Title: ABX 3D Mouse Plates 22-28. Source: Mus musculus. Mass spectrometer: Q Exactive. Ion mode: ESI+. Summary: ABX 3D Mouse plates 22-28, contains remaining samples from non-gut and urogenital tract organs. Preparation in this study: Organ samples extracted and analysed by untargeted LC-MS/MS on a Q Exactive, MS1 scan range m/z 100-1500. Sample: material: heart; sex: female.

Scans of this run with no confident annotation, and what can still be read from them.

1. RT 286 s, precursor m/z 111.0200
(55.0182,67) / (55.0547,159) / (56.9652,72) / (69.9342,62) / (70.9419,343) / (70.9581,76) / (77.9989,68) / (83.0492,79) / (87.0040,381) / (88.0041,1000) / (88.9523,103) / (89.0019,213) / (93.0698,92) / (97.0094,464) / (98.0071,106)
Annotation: Fragments with one fitting formula: 55.0182 C3H3O+.

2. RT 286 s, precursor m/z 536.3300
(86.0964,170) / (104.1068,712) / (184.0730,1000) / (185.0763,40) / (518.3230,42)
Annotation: Fragments with one fitting formula: 104.1068 C5H14NO+, 86.0964 C5H12N+. Possible markers: 104.1068 (choline). Formula candidates: C28H46N3O7+, score 0.09.

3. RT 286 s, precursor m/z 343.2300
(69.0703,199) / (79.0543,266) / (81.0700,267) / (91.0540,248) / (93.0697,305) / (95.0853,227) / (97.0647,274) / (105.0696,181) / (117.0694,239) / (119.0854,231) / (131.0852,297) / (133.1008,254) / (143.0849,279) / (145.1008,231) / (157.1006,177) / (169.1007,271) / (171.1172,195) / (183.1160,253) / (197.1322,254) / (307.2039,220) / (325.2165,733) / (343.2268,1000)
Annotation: Fragments with one fitting formula: 143.0849 C11H11+, 133.1008 C10H13+, 131.0852 C10H11+, 119.0854 C9H11+, 117.0694 C9H9+, 105.0696 C8H9+, 97.0647 C6H9O+, 95.0853 C7H11+, 93.0697 C7H9+, 91.0540 C7H7+, 81.0700 C6H9+, 79.0543 C6H7+, 69.0703 C5H9+. Possible markers: 91.0540 (benzyl or tropylium).

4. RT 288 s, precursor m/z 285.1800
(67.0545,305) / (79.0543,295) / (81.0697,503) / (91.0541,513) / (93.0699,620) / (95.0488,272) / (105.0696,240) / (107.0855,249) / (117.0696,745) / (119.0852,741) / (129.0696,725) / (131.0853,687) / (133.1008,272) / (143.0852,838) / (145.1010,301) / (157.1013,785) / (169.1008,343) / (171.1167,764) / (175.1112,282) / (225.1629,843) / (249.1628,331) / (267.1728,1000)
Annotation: Fragments with one fitting formula: 133.1008 C10H13+, 119.0852 C9H11+, 107.0855 C8H11+, 105.0696 C8H9+, 95.0488 C6H7O+, 93.0699 C7H9+, 91.0541 C7H7+, 81.0697 C6H9+, 79.0543 C6H7+, 67.0545 C5H7+. Possible markers: 91.0541 (benzyl or tropylium).

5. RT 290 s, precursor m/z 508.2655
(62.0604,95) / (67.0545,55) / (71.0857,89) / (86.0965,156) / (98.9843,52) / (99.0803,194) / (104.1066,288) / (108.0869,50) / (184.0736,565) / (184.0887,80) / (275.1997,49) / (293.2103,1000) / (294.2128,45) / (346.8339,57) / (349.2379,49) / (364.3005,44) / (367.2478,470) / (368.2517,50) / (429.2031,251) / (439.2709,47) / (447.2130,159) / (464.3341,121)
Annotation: Losses from the precursor: C2H8NO4P to 367.2478. Fragments with one fitting formula: 104.1066 C5H14NO+, 99.0803 C6H11O+, 86.0965 C5H12N+, 71.0857 C5H11+, 67.0545 C5H7+, 62.0604 C2H8NO+. Possible markers: 104.1066 (choline). Formula candidates: C23H43NO9P+, score 0.36.

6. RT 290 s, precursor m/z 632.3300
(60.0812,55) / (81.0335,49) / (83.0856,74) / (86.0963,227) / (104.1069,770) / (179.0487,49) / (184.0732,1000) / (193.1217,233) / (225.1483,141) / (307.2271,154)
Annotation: Fragments with one fitting formula: 104.1069 C5H14NO+, 86.0963 C5H12N+, 83.0856 C6H11+, 60.0812 C3H10N+. Possible markers: 104.1069 (choline).

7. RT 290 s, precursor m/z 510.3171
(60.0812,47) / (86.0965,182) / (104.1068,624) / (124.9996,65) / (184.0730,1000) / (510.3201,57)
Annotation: Tentatively the lipid LPC 16:1;O (C24H48NO8P, [M+H]+). Estimated probability 0.95.
Assigned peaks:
m/z 510.3201 C24H49NO8P+ precursor
m/z 184.0730 C5H15NO4P+
m/z 124.9996 C2H6O4P+
m/z 104.1068 C5H14NO+
m/z 86.0965 C5H12N+
m/z 60.0812 C3H10N+

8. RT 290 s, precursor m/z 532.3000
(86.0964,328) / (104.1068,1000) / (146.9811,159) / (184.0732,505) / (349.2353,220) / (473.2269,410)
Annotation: Likely formula C24H48NO8P ([M+Na]+, ion C24H48NNaO8P+). Class: Glycerophospholipids. Estimated probability 0.94.
Assigned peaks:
m/z 473.2269 C21H39NaO8P+ (loss of C3H9N)
m/z 349.2353 C19H34NaO4+ (loss of C5H14NO4P)
m/z 146.9811 C2H5NaO4P+
m/z 104.1068 C5H14NO+
m/z 86.0964 C5H12N+

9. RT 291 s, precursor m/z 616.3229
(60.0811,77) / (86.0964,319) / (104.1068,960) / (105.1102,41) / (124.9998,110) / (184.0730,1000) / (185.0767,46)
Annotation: Tentatively the lipid LPC 22:6;O3 (C30H50NO10P, [M+H]+). Estimated probability 0.67.
Assigned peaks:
m/z 184.0730 C5H15NO4P+
m/z 124.9998 C2H6O4P+
m/z 104.1068 C5H14NO+
m/z 86.0964 C5H12N+
m/z 60.0811 C3H10N+

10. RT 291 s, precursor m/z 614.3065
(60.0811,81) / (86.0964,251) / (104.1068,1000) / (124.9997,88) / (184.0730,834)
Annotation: Tentative composition C30H49NO10P+. Class: Glycerophospholipids. Estimated probability 0.90.
Assigned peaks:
m/z 184.0730 C5H15NO4P+
m/z 124.9997 C2H6O4P+
m/z 104.1068 C5H14NO+
m/z 86.0964 C5H12N+
m/z 60.0811 C3H10N+

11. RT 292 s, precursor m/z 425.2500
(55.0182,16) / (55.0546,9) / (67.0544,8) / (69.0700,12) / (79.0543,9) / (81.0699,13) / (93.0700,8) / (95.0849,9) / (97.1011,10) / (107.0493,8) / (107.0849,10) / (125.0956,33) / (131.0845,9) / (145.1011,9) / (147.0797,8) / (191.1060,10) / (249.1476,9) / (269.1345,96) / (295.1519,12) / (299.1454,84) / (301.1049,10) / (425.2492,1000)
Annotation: Likely formula C21H38O7 ([M+Na]+, ion C21H38NaO7+). Estimated probability 0.81.
Assigned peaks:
m/z 425.2492 C21H38NaO7+ precursor
m/z 299.1454 C13H24NaO6+ (loss of C8H14O)
m/z 295.1519 C14H24NaO5+ (loss of C7H14O2)
m/z 191.1060 C12H15O2+
m/z 147.0797 C10H11O+
m/z 145.1011 C11H13+
m/z 131.0845 C10H11+
m/z 125.0956 C8H13O+
m/z 107.0849 C8H11+
m/z 107.0493 C7H7O+
m/z 97.1011 C7H13+
m/z 95.0849 C7H11+
m/z 93.0700 C7H9+
m/z 81.0699 C6H9+
m/z 79.0543 C6H7+
m/z 69.0700 C5H9+
m/z 67.0544 C5H7+
m/z 55.0546 C4H7+
m/z 55.0182 C3H3O+

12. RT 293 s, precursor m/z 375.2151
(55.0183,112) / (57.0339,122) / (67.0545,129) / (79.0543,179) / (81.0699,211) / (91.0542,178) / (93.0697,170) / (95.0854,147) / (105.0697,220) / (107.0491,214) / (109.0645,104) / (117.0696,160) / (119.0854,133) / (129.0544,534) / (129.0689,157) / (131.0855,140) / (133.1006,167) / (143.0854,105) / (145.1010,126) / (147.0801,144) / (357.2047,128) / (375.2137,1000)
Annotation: Tentative composition C20H32NaO5+. Estimated probability 0.72.
Assigned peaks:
m/z 375.2137 C20H32NaO5+ precursor
m/z 147.0801 C10H11O+
m/z 145.1010 C11H13+
m/z 143.0854 C11H11+
m/z 133.1006 C10H13+
m/z 131.0855 C10H11+
m/z 129.0689 C10H9+
m/z 129.0544 C6H9O3+
m/z 119.0854 C9H11+
m/z 117.0696 C9H9+
m/z 109.0645 C7H9O+
m/z 107.0491 C7H7O+
m/z 105.0697 C8H9+
m/z 95.0854 C7H11+
m/z 93.0697 C7H9+
m/z 91.0542 C7H7+
m/z 81.0699 C6H9+
m/z 79.0543 C6H7+
m/z 67.0545 C5H7+
m/z 57.0339 C3H5O+
m/z 55.0183 C3H3O+

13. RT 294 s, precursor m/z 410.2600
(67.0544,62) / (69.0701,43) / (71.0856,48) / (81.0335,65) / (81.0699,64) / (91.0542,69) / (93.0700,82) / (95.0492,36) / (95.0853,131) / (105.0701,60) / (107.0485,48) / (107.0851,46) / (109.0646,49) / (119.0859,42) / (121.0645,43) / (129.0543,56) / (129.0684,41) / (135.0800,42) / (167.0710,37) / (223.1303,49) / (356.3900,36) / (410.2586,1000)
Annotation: Fragments with one fitting formula: 135.0800 C9H11O+, 129.0543 C6H9O3+, 121.0645 C8H9O+, 119.0859 C9H11+, 109.0646 C7H9O+, 107.0851 C8H11+, 105.0701 C8H9+, 95.0853 C7H11+, 95.0492 C6H7O+, 93.0700 C7H9+, 91.0542 C7H7+, 81.0699 C6H9+, 81.0335 C5H5O+, 71.0856 C5H11+, 69.0701 C5H9+, 67.0544 C5H7+. Possible markers: 91.0542 (benzyl or tropylium).

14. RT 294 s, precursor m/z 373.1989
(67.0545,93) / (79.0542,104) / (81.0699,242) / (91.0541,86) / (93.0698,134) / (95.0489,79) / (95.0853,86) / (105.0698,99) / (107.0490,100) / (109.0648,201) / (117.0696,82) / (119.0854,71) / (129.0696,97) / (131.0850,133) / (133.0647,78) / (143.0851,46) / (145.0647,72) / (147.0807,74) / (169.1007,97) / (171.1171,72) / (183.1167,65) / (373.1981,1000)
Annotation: Formula candidates: C22H29O5+, score 0.86. Assuming C22H29O5+: main product ions: 183.1167 C14H15+, 171.1171 C13H15+, 169.1007 C13H13+, 147.0807 C10H11O+, 145.0647 C10H9O+, 143.0851 C11H11+, 133.0647 C9H9O+, 131.0850 C10H11+, 129.0696 C10H9+, 119.0854 C9H11+, 117.0696 C9H9+, 109.0648 C7H9O+, 107.0490 C7H7O+, 105.0698 C8H9+, 95.0853 C7H11+, 95.0489 C6H7O+, 93.0698 C7H9+, 91.0541 C7H7+, 81.0699 C6H9+, 79.0542 C6H7+, 67.0545 C5H7+.

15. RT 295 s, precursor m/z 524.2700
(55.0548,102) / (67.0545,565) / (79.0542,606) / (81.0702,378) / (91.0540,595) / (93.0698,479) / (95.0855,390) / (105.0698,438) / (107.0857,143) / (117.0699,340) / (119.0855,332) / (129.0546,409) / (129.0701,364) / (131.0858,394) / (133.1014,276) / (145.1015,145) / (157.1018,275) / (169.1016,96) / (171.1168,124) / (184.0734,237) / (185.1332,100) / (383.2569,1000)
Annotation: Fragments with one fitting formula: 171.1168 C13H15+, 169.1016 C13H13+, 145.1015 C11H13+, 133.1014 C10H13+, 131.0858 C10H11+, 129.0701 C10H9+, 129.0546 C6H9O3+, 119.0855 C9H11+, 117.0699 C9H9+, 107.0857 C8H11+, 105.0698 C8H9+, 95.0855 C7H11+, 93.0698 C7H9+, 91.0540 C7H7+, 81.0702 C6H9+, 79.0542 C6H7+, 67.0545 C5H7+. Possible markers: 91.0540 (benzyl or tropylium).

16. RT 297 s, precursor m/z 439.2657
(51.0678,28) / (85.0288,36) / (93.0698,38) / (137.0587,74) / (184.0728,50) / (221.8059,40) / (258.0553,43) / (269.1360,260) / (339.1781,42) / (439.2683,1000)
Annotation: Likely formula C22H40O7 ([M+Na]+, ion C22H40NaO7+). Estimated probability 0.70.
Assigned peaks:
m/z 439.2683 C22H40NaO7+ precursor
m/z 339.1781 C16H28NaO6+ (loss of C6H12O)
m/z 269.1360 C12H22NaO5+ (loss of C10H18O2)
m/z 184.0728 C9H12O4+•
m/z 137.0587 C8H9O2+
m/z 93.0698 C7H9+
m/z 85.0288 C4H5O2+
Ranked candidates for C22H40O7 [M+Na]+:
Agaric Acid, CCCCCCCCCCCCCCCCC(C(=O)O)C(O)(CC(=O)O)C(=O)O (0.29)
not listed (0.71)

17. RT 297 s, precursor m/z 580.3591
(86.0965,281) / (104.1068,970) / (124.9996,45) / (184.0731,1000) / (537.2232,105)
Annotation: Likely formula C28H54NO9P ([M+H]+, ion C28H55NO9P+). Class: Glycerophospholipids. Estimated probability 0.89.
Assigned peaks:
m/z 184.0731 C5H15NO4P+
m/z 124.9996 C2H6O4P+
m/z 104.1068 C5H14NO+
m/z 86.0965 C5H12N+

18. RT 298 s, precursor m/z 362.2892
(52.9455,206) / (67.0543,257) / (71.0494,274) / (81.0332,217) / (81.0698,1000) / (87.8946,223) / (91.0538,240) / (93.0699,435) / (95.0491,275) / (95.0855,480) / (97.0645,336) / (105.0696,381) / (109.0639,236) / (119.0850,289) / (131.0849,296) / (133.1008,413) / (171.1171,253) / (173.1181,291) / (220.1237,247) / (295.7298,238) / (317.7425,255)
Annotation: Tentative composition C19H40NO5+. Estimated probability 0.81.
Assigned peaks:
m/z 171.1171 C13H15+ (loss of C6H25NO5)
m/z 133.1008 C10H13+
m/z 131.0849 C10H11+
m/z 119.0850 C9H11+
m/z 109.0639 C7H9O+
m/z 105.0696 C8H9+
m/z 97.0645 C6H9O+
m/z 95.0855 C7H11+
m/z 95.0491 C6H7O+
m/z 93.0699 C7H9+
m/z 91.0538 C7H7+
m/z 81.0698 C6H9+
m/z 81.0332 C5H5O+
m/z 71.0494 C4H7O+
m/z 67.0543 C5H7+

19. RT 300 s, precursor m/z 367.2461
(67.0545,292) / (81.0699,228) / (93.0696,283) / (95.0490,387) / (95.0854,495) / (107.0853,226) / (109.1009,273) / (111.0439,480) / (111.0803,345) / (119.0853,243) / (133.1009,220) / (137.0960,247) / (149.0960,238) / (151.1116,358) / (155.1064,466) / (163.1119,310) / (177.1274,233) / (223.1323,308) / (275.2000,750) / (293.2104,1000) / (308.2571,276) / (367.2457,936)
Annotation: Tentative composition C21H35O5+. Estimated probability 0.85.
Assigned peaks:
m/z 367.2457 C21H35O5+ precursor
m/z 293.2104 C18H29O3+ (loss of C3H6O2)
m/z 275.2000 C18H27O2+ (loss of C3H8O3)
m/z 223.1323 C13H19O3+ (loss of C8H16O2)
m/z 177.1274 C12H17O+ (loss of C9H18O4)
m/z 163.1119 C11H15O+
m/z 155.1064 C9H15O2+
m/z 151.1116 C10H15O+
m/z 149.0960 C10H13O+
m/z 137.0960 C9H13O+
m/z 133.1009 C10H13+
m/z 119.0853 C9H11+
m/z 111.0803 C7H11O+
m/z 111.0439 C6H7O2+
m/z 109.1009 C8H13+
m/z 107.0853 C8H11+
m/z 95.0854 C7H11+
m/z 95.0490 C6H7O+
m/z 93.0696 C7H9+
m/z 81.0699 C6H9+
m/z 67.0545 C5H7+

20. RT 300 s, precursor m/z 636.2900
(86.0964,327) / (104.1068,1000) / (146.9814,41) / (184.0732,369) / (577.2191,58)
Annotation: Tentative composition C30H48NNaO10P+. Class: Glycerophospholipids. Another ion of the same compound would help confirm this. Estimated probability 0.84.
Assigned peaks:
m/z 146.9814 C2H5NaO4P+
m/z 104.1068 C5H14NO+
m/z 86.0964 C5H12N+

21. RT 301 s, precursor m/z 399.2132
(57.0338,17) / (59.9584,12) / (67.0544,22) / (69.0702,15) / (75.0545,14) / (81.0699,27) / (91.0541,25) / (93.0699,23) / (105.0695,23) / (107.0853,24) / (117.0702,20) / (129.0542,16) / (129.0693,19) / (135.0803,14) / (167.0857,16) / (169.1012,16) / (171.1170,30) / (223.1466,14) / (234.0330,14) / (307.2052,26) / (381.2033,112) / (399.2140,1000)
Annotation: Tentative composition C22H32NaO5+. Estimated probability 0.84.
Assigned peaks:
m/z 399.2140 C22H32NaO5+ precursor
m/z 381.2033 C22H30NaO4+ (loss of H2O)
m/z 307.2052 C22H27O+ (loss of H5NaO4)
m/z 171.1170 C13H15+
m/z 169.1012 C13H13+
m/z 167.0857 C13H11+
m/z 135.0803 C9H11O+
m/z 129.0693 C10H9+
m/z 129.0542 C6H9O3+
m/z 117.0702 C9H9+
m/z 107.0853 C8H11+
m/z 105.0695 C8H9+
m/z 93.0699 C7H9+
m/z 91.0541 C7H7+
m/z 81.0699 C6H9+
m/z 69.0702 C5H9+
m/z 67.0544 C5H7+
m/z 57.0338 C3H5O+
Ranked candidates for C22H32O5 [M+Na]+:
13-epi-13-D4t-NeuroP, CCC1C(=O)CC(O)C1C=CC(O)CC=CCC=CCC=CCCC(=O)O (0.08)
17-hydroxy-E4-neuroprostane, CCC=CCC(O)C=CC1C(O)CC(=O)C1CC=CCC=CCCC(=O)O (0.06)
14-hydroxy-E4-neuroprostane, CCC=CCC=CCC(O)C=CC1C(O)CC(=O)C1CC=CCCC(=O)O (0.05)
not listed (0.81)

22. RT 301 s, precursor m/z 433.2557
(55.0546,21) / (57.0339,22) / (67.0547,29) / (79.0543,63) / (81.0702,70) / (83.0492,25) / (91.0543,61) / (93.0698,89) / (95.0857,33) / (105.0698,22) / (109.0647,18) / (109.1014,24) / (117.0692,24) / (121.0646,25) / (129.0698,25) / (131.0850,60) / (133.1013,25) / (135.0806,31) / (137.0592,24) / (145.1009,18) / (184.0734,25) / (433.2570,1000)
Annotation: Fragments with one fitting formula: 145.1009 C11H13+, 135.0806 C9H11O+, 133.1013 C10H13+, 131.0850 C10H11+, 129.0698 C10H9+, 121.0646 C8H9O+, 117.0692 C9H9+, 109.1014 C8H13+, 109.0647 C7H9O+, 105.0698 C8H9+, 95.0857 C7H11+, 93.0698 C7H9+, 91.0543 C7H7+, 83.0492 C5H7O+, 81.0702 C6H9+, 79.0543 C6H7+, 67.0547 C5H7+, 57.0339 C3H5O+, 55.0546 C4H7+. Possible markers: 91.0543 (benzyl or tropylium).
